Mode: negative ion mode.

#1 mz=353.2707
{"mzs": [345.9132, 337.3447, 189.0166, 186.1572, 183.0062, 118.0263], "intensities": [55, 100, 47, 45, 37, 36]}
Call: Ion formula probably C21H37O4-. Some main peaks are unassigned, so the spectrum may be mixed.

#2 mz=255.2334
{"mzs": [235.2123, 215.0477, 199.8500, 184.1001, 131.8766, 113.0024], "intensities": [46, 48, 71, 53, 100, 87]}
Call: Ion formula probably C16H31O2-. Some main peaks are unassigned, so the spectrum may be mixed.

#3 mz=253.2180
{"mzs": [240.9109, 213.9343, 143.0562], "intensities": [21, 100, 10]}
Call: Ion formula probably C16H29O2-. Some main peaks are unassigned, so the spectrum may be mixed.

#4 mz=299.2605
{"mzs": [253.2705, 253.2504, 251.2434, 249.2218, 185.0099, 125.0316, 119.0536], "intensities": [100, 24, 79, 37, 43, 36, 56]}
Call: The ion is C18H35O3-. Some main peaks are unassigned, so the spectrum may be mixed.

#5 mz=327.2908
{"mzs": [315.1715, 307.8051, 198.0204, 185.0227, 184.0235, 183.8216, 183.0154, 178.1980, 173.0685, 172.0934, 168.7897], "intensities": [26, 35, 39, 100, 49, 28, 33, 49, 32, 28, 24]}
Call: Ion formula probably C20H39O3-. Some main peaks are unassigned, so the spectrum may be mixed.

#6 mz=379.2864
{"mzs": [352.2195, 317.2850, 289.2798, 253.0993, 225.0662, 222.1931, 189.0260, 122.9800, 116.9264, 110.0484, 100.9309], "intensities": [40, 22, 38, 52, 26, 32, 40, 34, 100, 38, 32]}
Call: Ion formula probably C23H39O4-. Some main peaks are unassigned, so the spectrum may be mixed.

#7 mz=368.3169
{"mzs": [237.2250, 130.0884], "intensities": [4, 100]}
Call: Ion formula probably C22H42NO3-.
Annotated peaks: 130.0884: C6H12NO2-

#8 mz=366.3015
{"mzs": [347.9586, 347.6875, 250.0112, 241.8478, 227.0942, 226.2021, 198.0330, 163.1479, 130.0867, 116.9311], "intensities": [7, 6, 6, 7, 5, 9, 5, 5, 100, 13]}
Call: Ion formula probably C22H40NO3-.
Annotated peaks: 130.0867: C6H12NO2-
